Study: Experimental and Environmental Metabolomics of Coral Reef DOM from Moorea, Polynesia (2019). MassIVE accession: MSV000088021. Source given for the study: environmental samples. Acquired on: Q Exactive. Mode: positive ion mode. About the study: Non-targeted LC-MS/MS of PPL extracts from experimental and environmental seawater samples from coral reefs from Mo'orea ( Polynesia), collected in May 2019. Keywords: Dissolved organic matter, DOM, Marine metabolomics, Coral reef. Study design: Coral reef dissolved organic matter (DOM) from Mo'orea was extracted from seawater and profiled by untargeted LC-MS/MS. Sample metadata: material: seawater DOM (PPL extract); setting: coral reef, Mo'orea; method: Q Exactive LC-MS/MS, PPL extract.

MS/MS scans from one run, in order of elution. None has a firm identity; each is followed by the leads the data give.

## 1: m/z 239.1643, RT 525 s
81.070 <25.7> C6H9+ / 93.070 <23.6> C7H9+ / 95.086 <39.5> C7H11+ / 99.044 <12.6> C5H7O2+ / 105.034 <11.8> C7H5O+ / 105.070 <18.2> C8H9+ / 107.086 <31.1> C8H11+ / 109.065 <11.8> C7H9O+ / 109.101 <19.6> C8H13+ / 119.086 <29.3> C9H11+ / 121.101 <44.2> C9H13+ / 123.080 <100.0> C8H11O+ / 123.117 <11.1> C9H15+ / 133.101 <27.4> C10H13+ / 135.117 <18.3> C10H15+ / 137.060 <16.0> C8H9O2+ / 137.096 <15.7> C9H13O+ / 147.117 <18.4> C11H15+ / 161.133 <20.5> C12H17+ / 163.112 <15.5> C11H15O+ / 165.004 <28.4> / 165.055 <17.0> / 175.148 <22.9> C13H19+ / 189.164 <45.5> / 193.159 <12.9> C13H21O+ / 203.143 <13.5> C14H19O+ / 221.117 <68.8> / 221.153 <36.2> C14H21O2+
-> C14H23O3+; most likely C14H22O3 as [M+H]+. No structure assigned.
Possible structures for C14H22O3 [M+H]+ (probability): geranyl acetoacetate, CC(=O)CC(=O)OCC=C(C)CCC=C(C)C, p=0.13; something else, p=0.87

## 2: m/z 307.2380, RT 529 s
191.154 <2.3> / 261.232 <23.3> C17H29N2+ / 289.227 <100.0> C18H29N2O+ / 307.238 <54.4> C18H31N2O2+ precursor
-> C18H31N2O2+; most likely C18H30N2O2 as [M+H]+. No structure assigned.

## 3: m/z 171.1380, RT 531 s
79.054 <1.4> C6H7+ / 81.070 <2.0> C6H9+ / 83.049 <1.4> C5H7O+ / 83.086 <16.6> C6H11+ / 85.065 <1.5> C5H9O+ / 88.953 <2.7> / 89.071 <2.4> / 93.070 <3.1> C7H9+ / 95.086 <4.3> C7H11+ / 97.065 <2.8> C6H9O+ / 97.101 <2.2> C7H13+ / 100.112 <16.8> / 101.060 <6.7> C5H9O2+ / 107.086 <3.5> C8H11+ / 109.101 <4.0> C8H13+ / 111.080 <3.5> C7H11O+ / 111.117 <2.0> C8H15+ / 125.096 <1.9> C8H13O+ / 125.133 <4.4> C9H17+ / 129.091 <2.2> C7H13O2+ / 135.117 <4.1> C10H15+ / 142.146 <4.4> / 143.086 <3.1> / 153.091 <1.2> / 153.128 <6.2> C10H17O+ / 154.122 <1.7> / 156.093 <4.4> / 171.138 <100.0> C10H19O2+ precursor
-> C10H19O2+; most likely C10H18O2 as [M+H]+. No structure assigned.

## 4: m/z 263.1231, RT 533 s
77.006 <28.6> C2H5OS+ / 79.054 <16.9> C6H7+ / 81.070 <73.5> C6H9+ / 83.086 <11.5> C6H11+ / 93.070 <32.8> C7H9+ / 95.086 <97.9> C7H11+ / 97.101 <8.1> C7H13+ / 103.021 <18.9> C4H7OS+ / 105.070 <6.7> C8H9+ / 107.086 <46.8> C8H11+ / 109.101 <34.2> C8H13+ / 115.031 <7.0> C6H8Cl+ / 117.037 <40.3> C5H9OS+ / 119.053 <13.9> C5H11OS+ / 119.085 <7.6> C9H11+ / 121.101 <63.8> C9H13+ / 123.117 <16.0> C9H15+ / 129.047 <10.8> C7H10Cl+ / 135.117 <29.4> C10H15+ / 137.132 <32.8> C10H17+ / 143.062 <21.4> C8H12Cl+ / 149.132 <6.6> C11H17+ / 157.078 <15.4> C9H14Cl+ / 175.148 <7.0> C13H19+ / 177.164 <83.4> C13H21+ / 227.146 <70.6> C13H23OS+ / 245.154 <8.7> / 263.123 <100.0> C13H24ClOS+ precursor
-> Tentative composition C13H24ClOS+.

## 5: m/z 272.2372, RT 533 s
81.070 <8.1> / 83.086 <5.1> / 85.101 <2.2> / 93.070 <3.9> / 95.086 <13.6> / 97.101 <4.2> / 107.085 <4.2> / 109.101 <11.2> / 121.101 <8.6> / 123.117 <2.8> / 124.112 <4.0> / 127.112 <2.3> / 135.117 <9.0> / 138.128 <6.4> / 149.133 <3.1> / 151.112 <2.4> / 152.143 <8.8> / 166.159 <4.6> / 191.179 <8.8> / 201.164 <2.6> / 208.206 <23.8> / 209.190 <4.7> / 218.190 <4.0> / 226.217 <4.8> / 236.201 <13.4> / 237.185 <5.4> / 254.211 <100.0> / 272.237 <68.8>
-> Small ions: 152.143 C10H18N+, 138.128 C9H16N+, 135.117 C10H15+, 121.101 C9H13+, 109.101 C8H13+, 95.086 C7H11+, 83.086 C6H11+, 81.070 C6H9+.

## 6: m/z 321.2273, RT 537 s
81.070 <12.6> C6H9+ / 95.086 <11.2> C7H11+ / 99.081 <34.6> C6H11O+ / 107.086 <13.8> C8H11+ / 109.101 <9.1> C8H13+ / 119.086 <9.0> C9H11+ / 121.065 <8.0> C8H9O+ / 121.101 <8.6> C9H13+ / 127.075 <59.7> C7H11O2+ / 131.085 <8.6> C10H11+ / 133.101 <11.5> C10H13+ / 145.101 <9.4> C11H13+ / 147.117 <15.9> C11H15+ / 149.133 <18.3> C11H17+ / 159.117 <17.1> C12H15+ / 171.117 <21.2> C13H15+ / 171.138 <100.0> C10H19O2+ / 177.127 <22.9> / 185.133 <9.3> / 187.148 <12.0> C14H19+ / 197.132 <10.9> / 217.123 <8.0> / 223.133 <32.7> C13H19O3+ / 239.180 <12.9> / 257.190 <49.7> / 275.201 <17.1> / 285.185 <19.5> / 303.196 <36.4>
-> Tentative composition C16H33O6+.
Possible structures for C16H32O6 [M+H]+ (probability): 2-[2-[2-(2-hydroxyethoxy)ethoxy]ethoxy]ethyl octanoate, CCCCCCCC(=O)OCCOCCOCCOCCO, p=0.14; CCCCC(CC)C(=O)OCCOCCOCCOCCO, p=0.07; something else, p=0.79

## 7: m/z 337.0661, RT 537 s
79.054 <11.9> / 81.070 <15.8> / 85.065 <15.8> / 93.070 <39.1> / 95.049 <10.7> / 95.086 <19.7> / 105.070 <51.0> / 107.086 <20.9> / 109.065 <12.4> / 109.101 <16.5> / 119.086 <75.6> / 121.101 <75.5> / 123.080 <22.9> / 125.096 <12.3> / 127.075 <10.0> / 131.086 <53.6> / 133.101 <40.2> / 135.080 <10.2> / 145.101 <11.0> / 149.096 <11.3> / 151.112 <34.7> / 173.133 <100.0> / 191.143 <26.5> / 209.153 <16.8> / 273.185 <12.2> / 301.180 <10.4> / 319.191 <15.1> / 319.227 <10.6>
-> Small ions: 135.080 C9H11O+, 133.101 C10H13+, 131.086 C10H11+, 127.075 C7H11O2+, 125.096 C8H13O+, 123.080 C8H11O+, 121.101 C9H13+, 119.086 C9H11+, 109.101 C8H13+, 109.065 C7H9O+, 107.086 C8H11+, 105.070 C8H9+, 95.086 C7H11+, 95.049 C6H7O+, 93.070 C7H9+, 85.065 C5H9O+, 81.070 C6H9+, 79.054 C6H7+. Tentative formulas, best first: C14H18BrN4O+ (85% of fragment height).

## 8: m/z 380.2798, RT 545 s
81.070 <11.9> C6H9+ / 83.049 <8.1> C5H7O+ / 85.101 <13.6> C6H13+ / 89.060 <100.0> / 93.070 <10.5> C7H9+ / 95.086 <12.5> C7H11+ / 105.070 <11.5> C8H9+ / 107.071 <7.5> C4H11O3+ / 107.086 <9.2> C8H11+ / 109.101 <10.2> C8H13+ / 119.086 <11.2> C9H11+ / 121.101 <9.5> C9H13+ / 123.080 <10.1> C8H11O+ / 133.086 <39.7> / 145.101 <8.1> C11H13+ / 174.953 <14.5> / 177.113 <8.2> / 195.123 <28.3> / 201.163 <13.4> C15H21+ / 229.159 <13.4> / 291.197 <7.7> C18H27O3+ / 299.202 <14.7> / 317.175 <9.1> / 317.213 <14.9> / 345.171 <13.1> / 345.208 <12.3> / 363.181 <14.6> / 363.311 <32.2>
-> Tentative composition C22H38NO4+.

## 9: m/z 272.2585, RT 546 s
85.101 <1.3> C6H13+ / 104.071 <23.2> C4H10NO2+ / 109.101 <0.6> / 127.112 <0.7> / 151.112 <0.8> / 237.185 <1.5> / 272.259 <100.0> C16H34NO2+ precursor
-> [M+H]+ of C16H33NO2; probably 2-(Dodecyldimethylammonio)acetate, CCCCCCCCCCCC[N+](C)(C)CC(=O)[O-] or a near isomer. Likely class: Carboxylic acids and derivatives.
Possible structures for C16H33NO2 [M+H]+ (probability): 2-(Dodecyldimethylammonio)acetate, CCCCCCCCCCCC[N+](C)(C)CC(=O)[O-], p=0.78; something else, p=0.22

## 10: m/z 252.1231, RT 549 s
85.065 <1.5> / 95.086 <1.0> / 111.081 <1.7> / 131.086 <0.9> / 135.081 <1.4> / 139.076 <1.9> / 143.086 <1.7> / 159.117 <0.9> / 161.096 <1.0> / 173.081 <1.4> / 175.112 <3.3> / 178.050 <3.1> / 196.061 <85.0> C9H10NO4+ / 206.082 <1.1> / 217.107 <1.6> / 217.159 <9.9> / 224.092 <86.4> C11H14NO4+ / 234.156 <1.3> / 235.133 <1.4> / 235.168 <1.2> / 252.123 <100.0> C13H18NO4+ precursor
-> [M+H]+ of C13H17NO4, probably CCOC(=O)c1cc(C(=O)OCC)c(C)nc1C. Likely class: Pyridines and derivatives.
Possible structures for C13H17NO4 [M+H]+ (probability): CCOC(=O)c1cc(C(=O)OCC)c(C)nc1C, p=0.72; diethyl 2-ethylpyridine-3,5-dicarboxylate, CCOC(=O)c1cnc(CC)c(C(=O)OCC)c1, p=0.08; something else, p=0.20

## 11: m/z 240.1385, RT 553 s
91.054 <100.0> C7H7+ / 97.065 <1.1> / 98.060 <1.2> / 106.065 <4.3> C7H8N+ / 120.081 <19.1> C8H10N+ / 162.091 <1.3> / 166.078 <1.8> / 181.101 <21.7> C14H13+ / 204.147 <1.4> / 222.157 <1.1> / 240.138 <40.3> C16H18NO+ precursor
-> [M+H]+ of C16H17NO; best candidate, uncertain: N,N-dibenzylacetamide, CC(=O)N(Cc1ccccc1)Cc1ccccc1. Likely class: Benzene and substituted derivatives.
Possible structures for C16H17NO [M+H]+ (probability): N,N-dibenzylacetamide, CC(=O)N(Cc1ccccc1)Cc1ccccc1, p=0.59; something else, p=0.41

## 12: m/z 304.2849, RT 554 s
81.070 <2.3> C6H9+ / 83.086 <0.9> / 85.101 <1.0> / 86.060 <1.3> / 88.076 <8.4> C4H10NO+ / 93.070 <2.3> C7H9+ / 95.086 <2.8> C7H11+ / 107.086 <1.4> / 109.101 <2.1> C8H13+ / 118.086 <4.8> C5H12NO2+ / 121.065 <1.0> / 121.101 <1.3> / 122.081 <7.5> C4H12NO3+ / 127.112 <1.9> C8H15O+ / 135.117 <1.0> / 149.060 <1.9> / 149.133 <1.5> / 153.091 <0.9> / 167.143 <2.4> C11H19O+ / 181.086 <1.2> / 200.115 <1.0> / 227.164 <0.9> / 255.123 <0.9> / 256.264 <37.9> C16H34NO+ / 263.144 <1.2> / 286.252 <0.9> / 286.279 <2.1> / 304.283 <100.0> C17H38NO3+ precursor
-> [M+H]+ of C17H37NO3; a weak lead is N,N-bis(2-hydroxyethyl)tridecan-1-amine oxide, CCCCCCCCCCCCC[N+]([O-])(CCO)CCO or something close to it.
Possible structures for C17H37NO3 [M+H]+ (probability): N,N-bis(2-hydroxyethyl)tridecan-1-amine oxide, CCCCCCCCCCCCC[N+]([O-])(CCO)CCO, p=0.62; something else, p=0.38

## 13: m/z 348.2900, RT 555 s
83.049 <13.5> C5H7O+ / 85.101 <100.0> C6H13+ / 88.076 <47.8> C4H10NO+ / 93.070 <11.6> C7H9+ / 95.086 <12.1> C7H11+ / 100.076 <27.9> C5H10NO+ / 101.060 <28.5> C5H9O2+ / 107.086 <16.2> C8H11+ / 111.044 <39.7> C6H7O2+ / 118.086 <86.5> C5H12NO2+ / 129.055 <27.0> / 135.080 <30.4> C9H11O+ / 144.102 <11.2> C7H14NO2+ / 147.065 <18.5> / 149.133 <21.0> C11H17+ / 162.113 <30.1> / 167.143 <18.3> C11H19O+ / 171.119 <22.3> / 185.157 <18.2> / 222.154 <63.1> / 229.128 <11.8> / 261.229 <17.1> / 267.182 <14.9> / 271.178 <35.4> / 285.194 <15.4> / 295.178 <12.7> / 313.191 <18.4> / 331.203 <23.1>
-> Tentative composition C22H38NO2+.

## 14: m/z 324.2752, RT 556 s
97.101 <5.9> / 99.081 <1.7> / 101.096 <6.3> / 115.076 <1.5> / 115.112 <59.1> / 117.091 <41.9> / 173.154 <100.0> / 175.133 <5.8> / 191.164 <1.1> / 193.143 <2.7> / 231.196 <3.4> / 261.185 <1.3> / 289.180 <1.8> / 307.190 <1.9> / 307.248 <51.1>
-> Neutral losses: NH3 to 307.248. Small ions: 117.091 C6H13O2+, 115.112 C7H15O+, 101.096 C6H13O+, 97.101 C7H13+.

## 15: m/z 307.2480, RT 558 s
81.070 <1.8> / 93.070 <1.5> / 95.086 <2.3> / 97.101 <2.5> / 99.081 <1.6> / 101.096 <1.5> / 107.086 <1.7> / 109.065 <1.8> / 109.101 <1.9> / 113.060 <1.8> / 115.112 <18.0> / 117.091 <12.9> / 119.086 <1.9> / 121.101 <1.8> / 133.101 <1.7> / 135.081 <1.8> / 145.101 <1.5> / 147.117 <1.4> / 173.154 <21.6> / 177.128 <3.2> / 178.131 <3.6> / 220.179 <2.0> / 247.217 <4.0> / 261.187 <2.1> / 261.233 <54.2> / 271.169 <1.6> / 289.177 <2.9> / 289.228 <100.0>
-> Tentative composition C16H35O5+. This scan alone may not settle the call. Some main peaks are unassigned, so the spectrum may be mixed.

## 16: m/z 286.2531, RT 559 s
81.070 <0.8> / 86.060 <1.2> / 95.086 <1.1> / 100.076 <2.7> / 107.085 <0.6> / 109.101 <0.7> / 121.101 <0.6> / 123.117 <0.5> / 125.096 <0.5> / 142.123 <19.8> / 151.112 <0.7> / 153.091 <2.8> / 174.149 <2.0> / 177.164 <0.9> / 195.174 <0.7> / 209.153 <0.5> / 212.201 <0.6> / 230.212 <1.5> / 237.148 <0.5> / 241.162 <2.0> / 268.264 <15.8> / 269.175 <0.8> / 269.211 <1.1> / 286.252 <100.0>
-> Small ions: 95.086 C7H11+, 86.060 C4H8NO+.

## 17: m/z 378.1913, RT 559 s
81.070 <3.8> / 83.049 <2.2> / 91.054 <4.4> C7H7+ / 93.070 <2.7> / 95.049 <2.4> / 95.086 <2.5> / 107.049 <4.3> C7H7O+ / 107.086 <2.7> / 109.028 <13.8> C6H5O2+ / 109.065 <12.0> C7H9O+ / 109.101 <2.3> / 111.044 <5.4> C6H7O2+ / 133.101 <2.2> / 135.044 <10.8> C8H7O2+ / 137.060 <100.0> C8H9O2+ / 143.070 <2.8> / 161.081 <2.6> / 163.075 <39.1> C10H11O2+ / 181.086 <15.3> C10H13O3+ / 207.101 <2.3> / 215.127 <3.8> / 225.112 <12.5> C12H17O4+ / 317.139 <2.0> / 343.191 <2.4> / 360.268 <2.1> / 361.166 <5.5> C20H25O6+ / 361.202 <2.1> / 378.192 <12.4> C20H28NO6+ precursor
-> [M+NH4]+ of C20H24O6; best candidate, uncertain: Dibenzo-18-crown-6, c1ccc2c(c1)OCCOCCOc1ccccc1OCCOCCO2. Likely class: Organooxygen compounds.
Possible structures for C20H24O6 [M+NH4]+ (probability): Dibenzo-18-crown-6, c1ccc2c(c1)OCCOCCOc1ccccc1OCCOCCO2, p=0.68; c1ccc2c(c1)OCCOCCOCCOc1ccccc1OCCO2, p=0.07; something else, p=0.25

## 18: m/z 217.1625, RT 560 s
77.006 <10.1> C2H5OS+ / 81.070 <3.2> C6H9+ / 83.086 <10.7> C6H11+ / 85.101 <4.3> C6H13+ / 87.026 <3.0> C4H7S+ / 91.021 <8.6> C3H7OS+ / 95.086 <5.2> C7H11+ / 97.101 <12.9> C7H13+ / 101.042 <1.9> C5H9S+ / 105.037 <4.6> C4H9OS+ / 109.101 <3.9> C8H13+ / 111.044 <3.6> / 111.117 <7.8> C8H15+ / 115.058 <3.4> C6H11S+ / 119.053 <3.3> C5H11OS+ / 129.073 <2.0> C7H13S+ / 133.068 <3.5> C6H13OS+ / 143.087 <1.9> / 147.084 <1.9> C7H15OS+ / 155.070 <5.5> / 157.101 <2.9> / 159.117 <1.8> / 161.098 <1.8> / 171.117 <2.1> / 173.081 <4.7> / 199.112 <2.2> / 199.149 <1.7> / 217.162 <100.0> C12H25OS+ precursor
-> C12H25OS+; most likely C12H24OS as [M+H]+. No structure assigned. This scan alone may not settle the call.

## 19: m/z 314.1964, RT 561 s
79.054 <1.6> / 81.034 <1.6> / 81.070 <1.3> / 97.065 <5.6> C6H9O+ / 107.049 <2.6> / 125.060 <39.6> C7H9O2+ / 153.055 <100.0> C8H9O3+ / 183.065 <1.7> / 223.133 <1.3> / 227.091 <1.9>
-> C16H28NO5+; most likely C16H24O5 as [M+NH4]+. No structure assigned.
